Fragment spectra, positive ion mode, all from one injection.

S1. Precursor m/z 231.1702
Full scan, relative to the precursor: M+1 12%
strong (>30%): 70.9141 72.0808 [C4H10N+] 81.0089 [C3HN2O+] 86.0964 [C5H12N+] 101.0841
Best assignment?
[M+H]+ of C11H22N2O3; a weak lead is ValylIsoleucine, CCC(C)C(NC(=O)C(N)C(C)C)C(=O)O or something close to it. Class: Carboxylic acids and derivatives. This scan alone may not settle the call. (p = 0.51). It comes off at 696 s. Collision energy 50.

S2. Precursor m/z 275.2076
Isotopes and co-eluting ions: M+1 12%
strong (>30%): 84.0807 [C5H10N+]
medium (5-30%): 98.0966 [C6H12N+] 120.0818 220.8686
Identity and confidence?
Ion formula probably C12H27N4O3+. (p = 0.88). It comes off at 696 s. Collision energy 50.

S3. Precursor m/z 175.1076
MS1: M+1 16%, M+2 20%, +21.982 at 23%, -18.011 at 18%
strong (>30%): 62.0087 84.0806 [C5H10N+] 96.0169 112.0755 [C6H10NO+]
Which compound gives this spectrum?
C7H15N2O3+; most likely C7H14N2O3 as [M+H]+. No structure assigned. Class: Carboxylic acids and derivatives. (p = 0.90). It comes off at 696 s. Collision energy 50.
Structure candidates for C7H14N2O3 [M+H]+, most likely first: N-epsilon-Formyl-L-lysine, NC(CCCCNC=O)C(=O)O, p=36%; something else, p=64%

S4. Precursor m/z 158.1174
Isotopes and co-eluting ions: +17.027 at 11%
strong (>30%): 112.1118 [C7H14N+]
medium (5-30%): 42.9489 56.0495 [C3H6N+] 78.9860 83.0857 [C6H11+] 158.1175 [C8H16NO2+ (precursor)]
Annotation?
C8H16NO2+; most likely C8H15NO2 as [M+H]+. No structure assigned. Class: Carboxylic acids and derivatives. (p = 0.80). It comes off at 696 s. Collision energy 50.

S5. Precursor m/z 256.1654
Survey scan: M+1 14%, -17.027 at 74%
strong (>30%): 61.9651 72.0807 [C4H10N+] 84.0811 [C5H10N+] 100.0013 190.7864 211.1450 [C11H19N2O2+]
Best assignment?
C12H22N3O3+; most likely C12H21N3O3 as [M+H]+. No structure assigned. Class: Carboxylic acids and derivatives. (p = 0.80). It comes off at 697 s. Collision energy 50.

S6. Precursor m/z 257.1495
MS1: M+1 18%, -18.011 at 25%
strong (>30%): 98.0964 [C6H12N+]
medium (5-30%): 70.0652 [C4H8N+] 97.8784 98.0601 [C5H8NO+] 180.2315 244.9648
Annotation?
C12H21N2O4+; most likely C12H20N2O4 as [M+H]+. No structure assigned. (p = 0.73). It comes off at 697 s. Collision energy 50.
Structure candidates for C12H20N2O4 [M+H]+, most likely first: CCC(C)C(NC(=O)CN1CCCC1=O)C(=O)O, p=10%; CC(C)CC(NC(=O)C1CCCN1C=O)C(=O)O (in silico), p=6%; CCC(C)C(NC(=O)C1CCCN1C=O)C(=O)O (in silico), p=5%; CC(C)CC(NC(=O)CN1CCCC1=O)C(=O)O, p=3%; something else, p=76%

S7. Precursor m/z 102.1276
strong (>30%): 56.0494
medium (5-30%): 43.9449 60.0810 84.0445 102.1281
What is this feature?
C6H16N+; most likely C6H15N as [M+H]+. No structure assigned. The spectrum may be mixed. It comes off at 698 s. Collision energy 50.

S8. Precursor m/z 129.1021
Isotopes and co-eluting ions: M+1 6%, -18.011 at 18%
strong (>30%): 84.0806 [C5H10N+]
medium (5-30%): 40.0060 84.0449 [C4H6NO+] 129.1023 [C6H13N2O+ (precursor)]
Best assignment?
C6H13N2O+; most likely C6H12N2O as [M+H]+. No structure assigned. Class: Carboxylic acids and derivatives. (p = 0.85). It comes off at 698 s. Collision energy 50.
Structure candidates for C6H12N2O [M+H]+, most likely first: NC1CCCCNC1=O, p=25%; something else, p=75%

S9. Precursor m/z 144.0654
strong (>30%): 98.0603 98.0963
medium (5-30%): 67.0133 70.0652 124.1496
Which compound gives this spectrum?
C6H10NO3+; most likely C6H9NO3 as [M+H]+. No structure assigned. Much of the strong signal is not assigned to this ion. The spectrum may be mixed. It comes off at 699 s. Collision energy 50.

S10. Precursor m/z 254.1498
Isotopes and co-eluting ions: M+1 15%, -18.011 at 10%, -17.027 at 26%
strong (>30%): 70.0651 [C4H8N+] 125.0712 [C6H9N2O+] 163.0184 190.1897 191.8089 209.1288 [C11H17N2O2+]
What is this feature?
Ion formula C12H20N3O3+; adduct and structure open. This scan alone may not settle the call. (p = 0.90). It comes off at 699 s. Collision energy 50.

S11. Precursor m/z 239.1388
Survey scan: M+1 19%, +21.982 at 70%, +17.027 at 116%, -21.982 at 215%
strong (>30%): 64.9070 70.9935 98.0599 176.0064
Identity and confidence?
Ion formula probably C12H19N2O3+. Much of the strong signal is not assigned to this ion. It comes off at 699 s. Collision energy 50.

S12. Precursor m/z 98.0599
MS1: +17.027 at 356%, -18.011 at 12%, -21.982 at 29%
strong (>30%): 70.0652 [C4H8N+]
medium (5-30%): 60.9646 98.0600 [C5H8NO+ (precursor)]
Annotation?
Ion formula C5H8NO+; adduct and structure open. This scan alone may not settle the call. (p = 0.98). It comes off at 699 s. Collision energy 50.
Structure candidates for C5H9NO2 [M+H-H2O]+, most likely first: Proline, O=C(O)C1CCCN1, p=23%; something else, p=77%

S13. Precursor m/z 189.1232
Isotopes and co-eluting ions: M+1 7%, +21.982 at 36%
strong (>30%): 44.0494 [C2H6N+] 86.0966 [C5H12N+] 120.0807 169.1058
What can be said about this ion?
C8H17N2O3+; most likely C8H16N2O3 as [M+H]+. No structure assigned. Class: Carboxylic acids and derivatives. (p = 0.88). It comes off at 699 s. Collision energy 50.
Structure candidates for C8H16N2O3 [M+H]+, most likely first: Gly-Ile, CCC(C)C(NC(=O)CN)C(=O)O, p=18%; something else, p=82%

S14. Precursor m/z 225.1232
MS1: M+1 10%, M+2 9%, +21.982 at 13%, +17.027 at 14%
strong (>30%): 58.0649 [C3H8N+] 84.0442 [C4H6NO+] 168.0692 225.1257 [C11H17N2O3+ (precursor)]
medium (5-30%): 67.0034 86.0966 [C5H12N+] 140.8147
Best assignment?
Ion formula C11H17N2O3+; adduct and structure open. This scan alone may not settle the call. (p = 0.97). It comes off at 699 s. Collision energy 50.

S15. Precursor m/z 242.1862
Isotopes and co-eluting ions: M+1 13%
strong (>30%): 84.0809 [C5H10N+] 86.0965 [C5H12N+] 113.1073 [C6H13N2+] 225.1606 [C12H21N2O2+]
medium (5-30%): 64.9182 85.0401 [C3H5N2O+] 96.0811 [C6H10N+] 126.8566 141.1028 [C7H13N2O+] 197.1634 242.1863 [C12H24N3O2+ (precursor)]
Which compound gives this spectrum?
C12H24N3O2+; most likely C12H23N3O2 as [M+H]+. No structure assigned. (p = 0.72). It comes off at 699 s. Collision energy 50.
Structure candidates for C12H23N3O2 [M+H]+, most likely first: 3-(4-aminobutyl)-6-(2-methylpropyl)piperazine-2,5-dione, CC(C)CC1NC(=O)C(CCCCN)NC1=O, p=34%; 3-(4-aminobutyl)-6-[(2S)-butan-2-yl]piperazine-2,5-dione, CCC(C)C1NC(=O)C(CCCCN)NC1=O (in silico), p=12%; something else, p=54%

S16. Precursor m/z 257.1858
strong (>30%): 98.0604 [C5H8NO+] 98.0965 [C6H12N+]
medium (5-30%): 70.0651 [C4H8N+] 75.9023 108.0943 212.8230
Which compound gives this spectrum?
Ion formula probably C13H25N2O3+. (p = 0.83) The spectrum may be mixed. It comes off at 699 s. Collision energy 50.

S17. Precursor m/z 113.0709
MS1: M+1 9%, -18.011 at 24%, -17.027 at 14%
strong (>30%): 44.0495 [C2H6N+] 97.9692 113.0706 [C5H9N2O+ (precursor)]
Which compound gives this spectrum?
Ion formula C5H9N2O+; adduct and structure open. This scan alone may not settle the call. (p = 0.91). It comes off at 699 s. Collision energy 50.

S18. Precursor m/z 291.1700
strong (>30%): 98.0962 [C6H12N+]
medium (5-30%): 163.8794 243.2099 246.8791
What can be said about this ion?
C16H23N2O3+; most likely C16H22N2O3 as [M+H]+. No structure assigned. (p = 0.78) The spectrum may be mixed. It comes off at 700 s. Collision energy 50.
Structure candidates for C16H22N2O3 [M+H]+, most likely first: ethyl piperidinoacetylaminobenzoate, CCOC(=O)c1ccc(NC(=O)CN2CCCCC2)cc1, p=30%; something else, p=70%

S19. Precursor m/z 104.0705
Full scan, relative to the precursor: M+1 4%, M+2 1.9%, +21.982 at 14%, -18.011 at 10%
strong (>30%): 56.0494 [C3H6N+] 61.0106
medium (5-30%): 58.0650 [C3H8N+] 65.0514 104.0702 [C4H10NO2+ (precursor)]
What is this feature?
C4H10NO2+; most likely C4H9NO2 as [M+H]+. No structure assigned. (p = 0.85). It comes off at 700 s. Collision energy 50.
Structure candidates for C4H9NO2 [M+H]+, most likely first: (3-aminooxetan-3-yl)methanol, NC1(CO)COC1, p=11%; something else, p=89%

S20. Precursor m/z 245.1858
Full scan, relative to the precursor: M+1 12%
strong (>30%): 86.0964 [C5H12N+]
medium (5-30%): 69.0698 [C5H9+] 70.0653 [C4H8N+] 84.0861 98.0605 [C5H8NO+]
Annotation?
[M+H]+ of C12H24N2O3; a weak lead is H-Leu-Ile-OH, CCC(C)C(NC(=O)C(N)CC(C)C)C(=O)O or something close to it. Class: Carboxylic acids and derivatives. (p = 0.57). It comes off at 700 s. Collision energy 50.

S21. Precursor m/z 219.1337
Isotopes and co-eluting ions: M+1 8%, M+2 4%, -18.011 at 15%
strong (>30%): 60.0444 [C2H6NO+] 74.0602 [C3H8NO+] 86.0964 [C5H12N+]
medium (5-30%): 55.0666 216.8519
What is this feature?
C9H19N2O4+; most likely C9H18N2O4 as [M+H]+. No structure assigned. Class: Carboxylic acids and derivatives. (p = 0.80). It comes off at 700 s. Collision energy 50.

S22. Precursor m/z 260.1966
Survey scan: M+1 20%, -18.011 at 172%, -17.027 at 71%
strong (>30%): 84.0808 [C5H10N+] 86.0967 [C5H12N+] 130.0864 [C6H12NO2+]
medium (5-30%): 63.9125 84.9781 193.8786
What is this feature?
[M+H]+ of C12H25N3O3; a weak lead is H-Lys-Leu-OH, CC(C)CC(NC(=O)C(N)CCCCN)C(=O)O or something close to it. Class: Carboxylic acids and derivatives. (p = 0.52). It comes off at 700 s. Collision energy 50.

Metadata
Sample origin: Escherichia coli
Instrument: Thermo Orbitrap Exploris 240
Material: culture supernatant
Strain: clinical isolate
Dose: 4x MIC
Time: 4 h
Data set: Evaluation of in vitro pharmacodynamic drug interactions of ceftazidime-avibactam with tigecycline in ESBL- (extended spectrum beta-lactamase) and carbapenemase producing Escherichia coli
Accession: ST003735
